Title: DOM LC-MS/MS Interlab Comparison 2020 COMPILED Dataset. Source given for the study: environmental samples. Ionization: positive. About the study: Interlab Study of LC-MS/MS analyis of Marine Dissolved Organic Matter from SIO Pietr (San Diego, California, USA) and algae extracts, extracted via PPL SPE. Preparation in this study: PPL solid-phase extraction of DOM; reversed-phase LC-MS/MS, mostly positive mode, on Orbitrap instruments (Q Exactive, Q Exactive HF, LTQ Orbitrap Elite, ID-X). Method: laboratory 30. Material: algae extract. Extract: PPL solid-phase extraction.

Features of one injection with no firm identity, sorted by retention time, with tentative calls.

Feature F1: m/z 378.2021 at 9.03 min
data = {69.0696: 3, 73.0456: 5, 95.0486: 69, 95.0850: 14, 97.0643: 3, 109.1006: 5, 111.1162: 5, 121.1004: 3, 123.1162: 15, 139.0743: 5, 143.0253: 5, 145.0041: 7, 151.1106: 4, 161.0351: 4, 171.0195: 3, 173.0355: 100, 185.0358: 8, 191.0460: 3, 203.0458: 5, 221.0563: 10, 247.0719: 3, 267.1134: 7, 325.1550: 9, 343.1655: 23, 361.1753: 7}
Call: Neutral losses: H2O + NH3 to 343.1655. Fragments with one fitting formula: 123.1162 C9H15+, 111.1162 C8H15+, 109.1006 C8H13+, 95.0850 C7H11+, 95.0486 C6H7O+. Formula candidates: C17H33NO6P+, score 0.10.

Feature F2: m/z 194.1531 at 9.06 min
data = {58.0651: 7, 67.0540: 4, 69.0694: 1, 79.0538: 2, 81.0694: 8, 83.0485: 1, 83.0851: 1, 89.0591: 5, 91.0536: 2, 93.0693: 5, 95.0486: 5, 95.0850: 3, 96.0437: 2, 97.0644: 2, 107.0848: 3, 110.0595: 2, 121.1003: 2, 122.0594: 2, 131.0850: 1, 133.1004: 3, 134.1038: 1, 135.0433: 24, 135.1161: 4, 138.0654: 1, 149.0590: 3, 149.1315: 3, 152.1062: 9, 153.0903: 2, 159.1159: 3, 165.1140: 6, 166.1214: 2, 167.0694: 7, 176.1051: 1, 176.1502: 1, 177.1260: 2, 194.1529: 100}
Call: Likely formula C12H19NO ([M+H]+, ion C12H20NO+). (p = 0.83).
Assigned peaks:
58.0651: C3H8N+
67.0540: C5H7+
69.0694: C5H9+
79.0538: C6H7+
81.0694: C6H9+
83.0485: C5H7O+
83.0851: C6H11+
91.0536: C7H7+
93.0693: C7H9+
95.0486: C6H7O+ (C6H13N lost)
95.0850: C7H11+ (C5H9NO lost)
96.0437: C5H6NO+ (C7H14 lost)
97.0644: C6H9O+ (C6H11N lost)
107.0848: C8H11+ (C4H9NO lost)
110.0595: C6H8NO+ (C6H12 lost)
121.1003: C9H13+ (C3H7NO lost)
122.0594: C7H8NO+ (C5H12 lost)
131.0850: C10H11+ (C2H9NO lost)
133.1004: C10H13+ (C2H7NO lost)
135.1161: C10H15+ (C2H5NO lost)
149.1315: C11H17+ (CH3NO lost)
152.1062: C9H14NO+ (C3H6 lost)
159.1159: C12H15+ (H2O + NH3 lost)
165.1140: C10H15NO+•
166.1214: C10H16NO+ (C2H4 lost)
177.1260: C12H17O+ (NH3 lost)
194.1529: precursor

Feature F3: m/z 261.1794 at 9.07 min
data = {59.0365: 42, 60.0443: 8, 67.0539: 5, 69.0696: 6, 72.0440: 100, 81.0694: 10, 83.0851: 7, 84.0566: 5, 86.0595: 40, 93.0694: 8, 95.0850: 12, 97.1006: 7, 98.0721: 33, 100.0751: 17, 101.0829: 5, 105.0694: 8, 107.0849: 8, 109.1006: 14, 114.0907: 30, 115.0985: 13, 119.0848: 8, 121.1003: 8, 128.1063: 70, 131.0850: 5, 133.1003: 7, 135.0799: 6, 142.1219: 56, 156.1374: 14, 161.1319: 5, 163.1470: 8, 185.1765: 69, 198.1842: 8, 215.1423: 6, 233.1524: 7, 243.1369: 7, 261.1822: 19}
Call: Likely formula C12H24N2O4 ([M+H]+, ion C12H25N2O4+). (p = 0.89).
Assigned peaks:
60.0443: C2H6NO+
67.0539: C5H7+
69.0696: C5H9+
72.0440: C3H6NO+
81.0694: C6H9+
83.0851: C6H11+
86.0595: C4H8NO+
93.0694: C7H9+
95.0850: C7H11+
97.1006: C7H13+
100.0751: C5H10NO+
105.0694: C8H9+
107.0849: C8H11+
109.1006: C8H13+
114.0907: C6H12NO+
119.0848: C9H11+
121.1003: C9H13+
128.1063: C7H14NO+
131.0850: C10H11+
133.1003: C10H13+
135.0799: C9H11O+
142.1219: C8H16NO+
156.1374: C9H18NO+
261.1822: precursor

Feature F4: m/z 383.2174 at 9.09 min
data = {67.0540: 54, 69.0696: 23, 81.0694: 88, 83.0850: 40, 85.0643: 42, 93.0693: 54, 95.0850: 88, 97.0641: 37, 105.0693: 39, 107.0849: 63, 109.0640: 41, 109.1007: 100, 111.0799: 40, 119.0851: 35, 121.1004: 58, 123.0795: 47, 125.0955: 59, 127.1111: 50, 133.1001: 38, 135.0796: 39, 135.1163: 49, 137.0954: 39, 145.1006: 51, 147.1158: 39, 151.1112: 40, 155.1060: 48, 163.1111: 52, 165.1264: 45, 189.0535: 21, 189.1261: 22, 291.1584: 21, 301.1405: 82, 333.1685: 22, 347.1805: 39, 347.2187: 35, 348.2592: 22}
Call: Tentative composition C22H32NaO4+. (p = 0.65).
Assigned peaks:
67.0540: C5H7+
69.0696: C5H9+
81.0694: C6H9+
83.0850: C6H11+
85.0643: C5H9O+
93.0693: C7H9+
95.0850: C7H11+
97.0641: C6H9O+
105.0693: C8H9+
107.0849: C8H11+
109.0640: C7H9O+
109.1007: C8H13+
111.0799: C7H11O+
119.0851: C9H11+
121.1004: C9H13+
123.0795: C8H11O+
125.0955: C8H13O+
127.1111: C8H15O+
133.1001: C10H13+
135.0796: C9H11O+
135.1163: C10H15+
137.0954: C9H13O+
145.1006: C11H13+
147.1158: C11H15+
151.1112: C10H15O+
155.1060: C9H15O2+
163.1111: C11H15O+
165.1264: C11H17O+
189.0535: C11H9O3+
189.1261: C13H17O+
291.1584: C17H23O4+ (C5H9Na lost)

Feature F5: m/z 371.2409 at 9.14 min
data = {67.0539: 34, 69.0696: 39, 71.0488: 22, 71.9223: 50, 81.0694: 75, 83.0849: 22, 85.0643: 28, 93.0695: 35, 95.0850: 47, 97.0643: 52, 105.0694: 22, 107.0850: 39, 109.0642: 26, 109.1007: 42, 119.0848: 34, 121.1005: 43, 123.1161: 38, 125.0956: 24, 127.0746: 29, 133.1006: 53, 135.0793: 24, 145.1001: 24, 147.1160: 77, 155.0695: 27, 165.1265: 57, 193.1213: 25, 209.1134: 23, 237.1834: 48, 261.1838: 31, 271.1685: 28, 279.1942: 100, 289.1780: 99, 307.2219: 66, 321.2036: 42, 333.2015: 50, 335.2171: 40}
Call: Likely formula C20H34O6 ([M+H]+, ion C20H35O6+). (p = 0.85).
Assigned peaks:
67.0539: C5H7+
69.0696: C5H9+
71.0488: C4H7O+
81.0694: C6H9+
83.0849: C6H11+
85.0643: C5H9O+
93.0695: C7H9+
95.0850: C7H11+
97.0643: C6H9O+
105.0694: C8H9+
107.0850: C8H11+
109.0642: C7H9O+
109.1007: C8H13+
119.0848: C9H11+
121.1005: C9H13+
123.1161: C9H15+
125.0956: C8H13O+
127.0746: C7H11O2+
133.1006: C10H13+
135.0793: C9H11O+
145.1001: C11H13+
147.1160: C11H15+
155.0695: C8H11O3+
165.1265: C11H17O+
193.1213: C12H17O2+
237.1834: C15H25O2+
261.1838: C17H25O2+
271.1685: C18H23O2+
279.1942: C17H27O3+ (C3H8O3 lost)
289.1780: C18H25O3+ (C2H10O3 lost)
321.2036: C19H29O4+ (CH6O2 lost)

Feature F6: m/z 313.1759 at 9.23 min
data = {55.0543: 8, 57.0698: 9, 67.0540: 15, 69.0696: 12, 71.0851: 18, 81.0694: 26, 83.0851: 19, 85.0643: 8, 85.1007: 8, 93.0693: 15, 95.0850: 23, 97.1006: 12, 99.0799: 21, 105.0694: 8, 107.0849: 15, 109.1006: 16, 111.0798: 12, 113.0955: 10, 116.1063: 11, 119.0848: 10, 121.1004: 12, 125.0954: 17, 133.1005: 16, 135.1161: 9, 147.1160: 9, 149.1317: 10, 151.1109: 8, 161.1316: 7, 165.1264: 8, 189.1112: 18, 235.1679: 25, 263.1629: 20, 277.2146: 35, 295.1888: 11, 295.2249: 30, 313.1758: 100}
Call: Ion formula C18H26NaO3+; adduct and structure open. Another ion of the same compound would help confirm this. (p = 0.96).
Assigned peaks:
55.0543: C4H7+
57.0698: C4H9+
67.0540: C5H7+
69.0696: C5H9+
71.0851: C5H11+
81.0694: C6H9+
83.0851: C6H11+
85.0643: C5H9O+
85.1007: C6H13+
93.0693: C7H9+
95.0850: C7H11+
97.1006: C7H13+
99.0799: C6H11O+
105.0694: C8H9+
107.0849: C8H11+
109.1006: C8H13+
111.0798: C7H11O+
113.0955: C7H13O+
119.0848: C9H11+
121.1004: C9H13+
125.0954: C8H13O+
133.1005: C10H13+
135.1161: C10H15+
147.1160: C11H15+
149.1317: C11H17+
151.1109: C10H15O+
161.1316: C12H17+
165.1264: C11H17O+
235.1679: C15H23O2+ (C3H3NaO lost)
263.1629: C16H23O3+ (C2H3Na lost)
313.1758: precursor

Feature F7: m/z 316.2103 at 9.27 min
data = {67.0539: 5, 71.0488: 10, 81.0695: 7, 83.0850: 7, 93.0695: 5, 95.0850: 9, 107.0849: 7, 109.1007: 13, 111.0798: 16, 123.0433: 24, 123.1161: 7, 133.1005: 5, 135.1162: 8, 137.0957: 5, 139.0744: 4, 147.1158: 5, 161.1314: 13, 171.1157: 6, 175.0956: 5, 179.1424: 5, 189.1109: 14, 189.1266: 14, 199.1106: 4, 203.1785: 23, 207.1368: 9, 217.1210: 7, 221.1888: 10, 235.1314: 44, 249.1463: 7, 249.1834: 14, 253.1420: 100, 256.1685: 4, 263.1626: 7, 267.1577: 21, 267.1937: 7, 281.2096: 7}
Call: Likely formula C16H26O5 ([M+NH4]+, ion C16H30NO5+). (p = 0.82).
Assigned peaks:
67.0539: C5H7+
71.0488: C4H7O+
81.0695: C6H9+
83.0850: C6H11+
93.0695: C7H9+
95.0850: C7H11+
107.0849: C8H11+
109.1007: C8H13+
111.0798: C7H11O+
123.0433: C7H7O2+
123.1161: C9H15+
133.1005: C10H13+
135.1162: C10H15+
137.0957: C9H13O+
139.0744: C8H11O2+
147.1158: C11H15+
161.1314: C12H17+
171.1157: C13H15+
175.0956: C8H15O4+
179.1424: C12H19O+
189.1109: C9H17O4+
189.1266: C13H17O+
199.1106: C14H15O+
203.1785: C15H23+
207.1368: C13H19O2+
217.1210: C14H17O2+ (C2H13NO3 lost)
221.1888: C15H25O+ (CH5NO4 lost)
235.1314: C14H19O3+ (C2H11NO2 lost)
249.1463: C15H21O3+ (CH9NO2 lost)
253.1420: C14H21O4+ (C2H9NO lost)
263.1626: C16H23O3+ (2 H2O + NH3 lost)
267.1577: C15H23O4+ (CH7NO lost)

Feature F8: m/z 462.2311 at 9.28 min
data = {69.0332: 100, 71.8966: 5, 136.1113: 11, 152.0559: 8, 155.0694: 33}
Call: Formula candidates: C21H36NO10+, score 0.86. The first would be C21H32O10 as [M+NH4]+. Assuming C21H36NO10+: assigned ions: 155.0694 C8H11O3+, 69.0332 C4H5O+.
